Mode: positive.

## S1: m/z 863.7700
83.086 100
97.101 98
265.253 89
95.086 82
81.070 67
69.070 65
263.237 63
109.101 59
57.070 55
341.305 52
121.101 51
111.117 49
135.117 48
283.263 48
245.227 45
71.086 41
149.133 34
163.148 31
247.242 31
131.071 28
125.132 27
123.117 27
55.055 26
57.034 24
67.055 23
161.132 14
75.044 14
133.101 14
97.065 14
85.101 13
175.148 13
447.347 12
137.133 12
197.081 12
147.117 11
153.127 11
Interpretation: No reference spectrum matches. No formula scored well. By mass alone: 163.148 C12H19+, 161.132 C12H17+, 149.133 C11H17+, 147.117 C11H15+, 137.133 C10H17+, 135.117 C10H15+, 133.101 C10H13+, 125.132 C9H17+, 123.117 C9H15+, 121.101 C9H13+, 111.117 C8H15+, 109.101 C8H13+, 97.101 C7H13+, 95.086 C7H11+, 85.101 C6H13+, 83.086 C6H11+, 81.070 C6H9+, 75.044 C3H7O2+, 71.086 C5H11+, 69.070 C5H9+, 67.055 C5H7+, 57.070 C4H9+, 57.034 C3H5O+, 55.055 C4H7+. RT 6.1 min.

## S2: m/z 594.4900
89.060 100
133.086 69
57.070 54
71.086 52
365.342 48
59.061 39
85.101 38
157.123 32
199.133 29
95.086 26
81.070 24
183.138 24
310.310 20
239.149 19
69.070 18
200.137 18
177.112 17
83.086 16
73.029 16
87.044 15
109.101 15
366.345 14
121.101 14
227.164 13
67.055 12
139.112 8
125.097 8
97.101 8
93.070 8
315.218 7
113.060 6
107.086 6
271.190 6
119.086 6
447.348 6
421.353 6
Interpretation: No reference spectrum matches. No formula scored well. By mass alone: 125.097 C8H13O+, 121.101 C9H13+, 119.086 C9H11+, 109.101 C8H13+, 107.086 C8H11+, 97.101 C7H13+, 95.086 C7H11+, 93.070 C7H9+, 89.060 C4H9O2+, 87.044 C4H7O2+, 85.101 C6H13+, 83.086 C6H11+, 81.070 C6H9+, 73.029 C3H5O2+, 71.086 C5H11+, 69.070 C5H9+, 67.055 C5H7+, 59.061 C2H7N2+, 57.070 C4H9+. Often a marker: 89.060 (polyethylene glycol unit); isomers are possible. RT 5.5 min.

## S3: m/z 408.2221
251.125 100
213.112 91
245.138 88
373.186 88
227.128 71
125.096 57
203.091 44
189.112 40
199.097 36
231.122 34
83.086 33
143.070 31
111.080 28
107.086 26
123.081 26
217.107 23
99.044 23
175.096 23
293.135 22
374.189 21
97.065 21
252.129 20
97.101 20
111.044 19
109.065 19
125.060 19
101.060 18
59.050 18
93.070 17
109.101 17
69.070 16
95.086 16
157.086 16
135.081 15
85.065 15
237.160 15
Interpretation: Ion formula C18H34NO9+; adduct and structure open. RT 2.6 min.
Peak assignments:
- 59.050: C3H7O+
- 69.070: C5H9+
- 83.086: C6H11+
- 85.065: C5H9O+
- 93.070: C7H9+
- 95.086: C7H11+
- 97.065: C6H9O+
- 97.101: C7H13+
- 99.044: C5H7O2+
- 101.060: C5H9O2+
- 107.086: C8H11+
- 109.065: C7H9O+
- 109.101: C8H13+
- 111.044: C6H7O2+
- 111.080: C7H11O+
- 123.081: C8H11O+
- 125.060: C7H9O2+
- 125.096: C8H13O+
- 135.081: C9H11O+
- 143.070: C7H11O3+
- 157.086: C8H13O3+
- 175.096: C8H15O4+
- 189.112: C9H17O4+
- 199.097: C10H15O4+
- 203.091: C9H15O5+
- 213.112: C11H17O4+
- 217.107: C10H17O5+
- 227.128: C12H19O4+
- 231.122: C11H19O5+
- 245.138: C12H21O5+
- 373.186: C18H29O8+

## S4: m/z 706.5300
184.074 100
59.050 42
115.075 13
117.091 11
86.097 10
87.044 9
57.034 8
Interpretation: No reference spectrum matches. No formula scored well. By mass alone: 87.044 C4H7O2+, 86.097 C5H12N+, 59.050 C3H7O+, 57.034 C3H5O+. RT 5.9 min.

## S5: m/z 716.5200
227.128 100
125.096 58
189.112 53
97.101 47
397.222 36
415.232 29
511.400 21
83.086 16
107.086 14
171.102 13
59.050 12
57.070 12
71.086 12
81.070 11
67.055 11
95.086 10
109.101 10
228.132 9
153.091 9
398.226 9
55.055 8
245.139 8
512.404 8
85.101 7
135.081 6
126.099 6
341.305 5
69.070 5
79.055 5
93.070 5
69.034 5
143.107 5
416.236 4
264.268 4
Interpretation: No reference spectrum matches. No formula scored well. By mass alone: 109.101 C8H13+, 107.086 C8H11+, 97.101 C7H13+, 95.086 C7H11+, 85.101 C6H13+, 83.086 C6H11+, 81.070 C6H9+, 71.086 C5H11+, 69.070 C5H9+, 67.055 C5H7+, 59.050 C3H7O+, 57.070 C4H9+, 55.055 C4H7+. RT 5.8 min.

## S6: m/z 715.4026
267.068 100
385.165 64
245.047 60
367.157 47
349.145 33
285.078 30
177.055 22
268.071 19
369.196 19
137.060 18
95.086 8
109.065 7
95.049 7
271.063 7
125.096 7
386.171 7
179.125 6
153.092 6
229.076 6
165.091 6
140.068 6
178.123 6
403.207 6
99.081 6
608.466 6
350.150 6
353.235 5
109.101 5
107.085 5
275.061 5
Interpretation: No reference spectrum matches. No formula scored well. By mass alone: 109.101 C8H13+, 107.085 C8H11+, 99.081 C6H11O+, 95.086 C7H11+. RT 3.0 min.

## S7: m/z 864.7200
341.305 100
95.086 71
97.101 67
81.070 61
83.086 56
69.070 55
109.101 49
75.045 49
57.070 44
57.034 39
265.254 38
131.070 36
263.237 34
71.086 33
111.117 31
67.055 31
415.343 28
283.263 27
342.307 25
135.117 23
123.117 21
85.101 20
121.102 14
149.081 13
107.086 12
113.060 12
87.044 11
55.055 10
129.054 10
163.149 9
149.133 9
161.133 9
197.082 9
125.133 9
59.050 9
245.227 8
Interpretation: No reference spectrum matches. No formula scored well. By mass alone: 163.149 C12H19+, 161.133 C12H17+, 149.133 C11H17+, 135.117 C10H15+, 125.133 C9H17+, 123.117 C9H15+, 121.102 C9H13+, 111.117 C8H15+, 109.101 C8H13+, 107.086 C8H11+, 97.101 C7H13+, 95.086 C7H11+, 87.044 C4H7O2+, 85.101 C6H13+, 83.086 C6H11+, 81.070 C6H9+, 75.045 C3H7O2+, 71.086 C5H11+, 69.070 C5H9+, 67.055 C5H7+, 59.050 C3H7O+, 57.070 C4H9+, 57.034 C3H5O+, 55.055 C4H7+. RT 5.8 min.

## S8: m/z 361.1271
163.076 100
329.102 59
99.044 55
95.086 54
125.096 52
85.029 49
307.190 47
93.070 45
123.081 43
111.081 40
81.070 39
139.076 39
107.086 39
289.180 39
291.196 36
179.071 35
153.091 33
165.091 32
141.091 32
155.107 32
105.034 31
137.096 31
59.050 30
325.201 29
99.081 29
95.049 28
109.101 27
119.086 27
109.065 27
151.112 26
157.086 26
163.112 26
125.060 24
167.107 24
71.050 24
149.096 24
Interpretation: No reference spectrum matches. Ranked ion formulas (unconfirmed): C19H21O7+ (86% of fragment height). Mass differences fit CH4O to 329.102. By mass alone: 119.086 C9H11+, 109.101 C8H13+, 107.086 C8H11+, 95.086 C7H11+, 93.070 C7H9+, 85.029 C4H5O2+, 81.070 C6H9+, 59.050 C3H7O+. RT 2.8 min.

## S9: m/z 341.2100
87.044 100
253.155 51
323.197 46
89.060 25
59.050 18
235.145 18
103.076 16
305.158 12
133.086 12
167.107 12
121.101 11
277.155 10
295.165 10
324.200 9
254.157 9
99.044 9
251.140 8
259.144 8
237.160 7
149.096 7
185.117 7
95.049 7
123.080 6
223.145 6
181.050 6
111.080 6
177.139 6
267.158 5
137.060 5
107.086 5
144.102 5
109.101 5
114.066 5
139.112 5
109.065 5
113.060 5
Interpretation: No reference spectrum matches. Ranked ion formulas (unconfirmed): C15H34O6P+ (81% of fragment height). By mass alone: 121.101 C9H13+, 107.086 C8H11+, 89.060 C4H9O2+, 87.044 C4H7O2+, 59.050 C3H7O+. Often a marker: 89.060 (polyethylene glycol unit); isomers are possible. RT 1.9 min.

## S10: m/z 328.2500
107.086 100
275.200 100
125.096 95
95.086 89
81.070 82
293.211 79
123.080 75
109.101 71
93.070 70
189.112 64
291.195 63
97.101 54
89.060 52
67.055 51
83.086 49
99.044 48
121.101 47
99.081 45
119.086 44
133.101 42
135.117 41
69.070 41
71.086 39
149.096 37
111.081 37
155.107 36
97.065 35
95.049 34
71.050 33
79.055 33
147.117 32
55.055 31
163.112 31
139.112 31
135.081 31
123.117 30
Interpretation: Likely formula C18H30O4 ([M+NH4]+, ion C18H34NO4+). RT 3.4 min.
Peak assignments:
- 55.055: C4H7+
- 67.055: C5H7+
- 69.070: C5H9+
- 71.050: C4H7O+
- 71.086: C5H11+
- 79.055: C6H7+
- 81.070: C6H9+
- 83.086: C6H11+
- 93.070: C7H9+
- 95.049: C6H7O+
- 95.086: C7H11+
- 97.065: C6H9O+
- 97.101: C7H13+
- 99.044: C5H7O2+
- 99.081: C6H11O+
- 107.086: C8H11+
- 109.101: C8H13+
- 111.081: C7H11O+
- 119.086: C9H11+
- 121.101: C9H13+
- 123.080: C8H11O+
- 123.117: C9H15+
- 125.096: C8H13O+
- 133.101: C10H13+
- 135.081: C9H11O+
- 135.117: C10H15+
- 139.112: C9H15O+
- 147.117: C11H15+
- 149.096: C10H13O+
- 155.107: C9H15O2+
- 163.112: C11H15O+
- 189.112: C9H17O4+
- 275.200: C18H27O2+
- 293.211: C18H29O3+

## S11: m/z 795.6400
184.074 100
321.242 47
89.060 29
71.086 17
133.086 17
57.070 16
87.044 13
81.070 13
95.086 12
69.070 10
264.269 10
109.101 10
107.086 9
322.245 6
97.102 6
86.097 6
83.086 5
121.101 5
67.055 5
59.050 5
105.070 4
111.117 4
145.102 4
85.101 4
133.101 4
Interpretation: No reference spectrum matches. No formula scored well. By mass alone: 109.101 C8H13+, 107.086 C8H11+, 97.102 C7H13+, 95.086 C7H11+, 89.060 C4H9O2+, 87.044 C4H7O2+, 86.097 C5H12N+, 83.086 C6H11+, 81.070 C6H9+, 71.086 C5H11+, 69.070 C5H9+, 57.070 C4H9+. Often a marker: 89.060 (polyethylene glycol unit); isomers are possible. RT 5.6 min.

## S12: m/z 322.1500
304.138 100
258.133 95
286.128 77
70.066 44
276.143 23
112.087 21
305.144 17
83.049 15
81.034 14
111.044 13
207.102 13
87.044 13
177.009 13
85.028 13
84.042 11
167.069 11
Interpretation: Tentative composition C13H24NO8+. A better scan would help confirm this. RT 0.7 min.
Peak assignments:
- 70.066: C4H8N+
- 81.034: C5H5O+
- 83.049: C5H7O+
- 85.028: C4H5O2+
- 87.044: C4H7O2+
- 111.044: C6H7O2+
- 167.069: C9H11O3+
- 207.102: C12H15O3+
- 258.133: C12H20NO5+
- 276.143: C12H22NO6+
- 286.128: C13H20NO6+
- 304.138: C13H22NO7+

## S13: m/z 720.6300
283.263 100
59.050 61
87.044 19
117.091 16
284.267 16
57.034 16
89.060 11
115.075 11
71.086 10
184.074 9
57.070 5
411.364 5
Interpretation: Tentative composition C41H86NO8+. A better scan would help confirm this. RT 6.1 min.
Structure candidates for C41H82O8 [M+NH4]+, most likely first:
- CCCCCCCCCCCCCCCC(=O)OCCOCCOCCOCCOCCOCCOCCCCCCCCCCCCC (0.28)
- none of these (0.72)
Peak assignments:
- 57.034: C3H5O+
- 57.070: C4H9+
- 59.050: C3H7O+
- 71.086: C5H11+
- 87.044: C4H7O2+
- 115.075: C6H11O2+
- 117.091: C6H13O2+
- 283.263: C18H35O2+

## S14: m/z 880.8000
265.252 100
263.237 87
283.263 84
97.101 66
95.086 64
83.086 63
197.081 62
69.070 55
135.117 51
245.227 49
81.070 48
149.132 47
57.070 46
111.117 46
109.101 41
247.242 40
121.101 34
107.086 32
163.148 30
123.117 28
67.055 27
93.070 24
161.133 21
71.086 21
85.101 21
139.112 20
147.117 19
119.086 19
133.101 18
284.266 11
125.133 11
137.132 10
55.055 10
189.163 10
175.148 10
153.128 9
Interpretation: Tentative composition C54H106NO7+. This ion alone may not settle the call. RT 5.8 min.
Peak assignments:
- 55.055: C4H7+
- 57.070: C4H9+
- 67.055: C5H7+
- 69.070: C5H9+
- 71.086: C5H11+
- 81.070: C6H9+
- 83.086: C6H11+
- 85.101: C6H13+
- 93.070: C7H9+
- 95.086: C7H11+
- 97.101: C7H13+
- 107.086: C8H11+
- 109.101: C8H13+
- 111.117: C8H15+
- 119.086: C9H11+
- 121.101: C9H13+
- 123.117: C9H15+
- 125.133: C9H17+
- 133.101: C10H13+
- 135.117: C10H15+
- 137.132: C10H17+
- 139.112: C9H15O+
- 147.117: C11H15+
- 149.132: C11H17+
- 153.128: C10H17O+
- 161.133: C12H17+
- 163.148: C12H19+
- 175.148: C13H19+
- 189.163: C14H21+
- 197.081: C10H13O4+
- 245.227: C18H29+
- 247.242: C18H31+
- 263.237: C18H31O+
- 265.252: C18H33O+
- 283.263: C18H35O2+

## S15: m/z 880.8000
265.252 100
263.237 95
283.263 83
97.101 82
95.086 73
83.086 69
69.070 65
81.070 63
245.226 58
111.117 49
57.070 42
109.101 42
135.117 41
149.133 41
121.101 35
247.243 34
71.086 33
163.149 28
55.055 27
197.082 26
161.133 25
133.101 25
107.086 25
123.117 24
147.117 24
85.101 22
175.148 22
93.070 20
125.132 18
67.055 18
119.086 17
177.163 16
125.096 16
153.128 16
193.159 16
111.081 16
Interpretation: Tentative composition C54H106NO7+. This ion alone may not settle the call. RT 6.2 min.
Peak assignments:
- 55.055: C4H7+
- 57.070: C4H9+
- 67.055: C5H7+
- 69.070: C5H9+
- 71.086: C5H11+
- 81.070: C6H9+
- 83.086: C6H11+
- 85.101: C6H13+
- 93.070: C7H9+
- 95.086: C7H11+
- 97.101: C7H13+
- 107.086: C8H11+
- 109.101: C8H13+
- 111.081: C7H11O+
- 111.117: C8H15+
- 119.086: C9H11+
- 121.101: C9H13+
- 123.117: C9H15+
- 125.096: C8H13O+
- 125.132: C9H17+
- 133.101: C10H13+
- 135.117: C10H15+
- 147.117: C11H15+
- 149.133: C11H17+
- 153.128: C10H17O+
- 161.133: C12H17+
- 163.149: C12H19+
- 175.148: C13H19+
- 177.163: C13H21+
- 193.159: C13H21O+
- 197.082: C10H13O4+
- 245.226: C18H29+
- 247.243: C18H31+
- 263.237: C18H31O+
- 265.252: C18H33O+
- 283.263: C18H35O2+

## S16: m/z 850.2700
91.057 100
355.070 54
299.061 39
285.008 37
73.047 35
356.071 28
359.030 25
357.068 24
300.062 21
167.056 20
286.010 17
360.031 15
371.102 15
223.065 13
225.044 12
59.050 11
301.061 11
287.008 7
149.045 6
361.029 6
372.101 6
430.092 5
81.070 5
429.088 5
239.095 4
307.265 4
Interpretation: Likely siloxane background ion. RT 6.3 min.

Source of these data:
Species: Homo sapiens
Acquired on: Q Exactive
Study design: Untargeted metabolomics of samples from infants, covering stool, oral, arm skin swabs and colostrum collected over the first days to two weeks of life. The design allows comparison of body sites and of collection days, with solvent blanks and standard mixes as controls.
Material: feces
Method: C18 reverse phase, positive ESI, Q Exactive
Extract: ethanol-water (9:1)
Time: day 2
MassIVE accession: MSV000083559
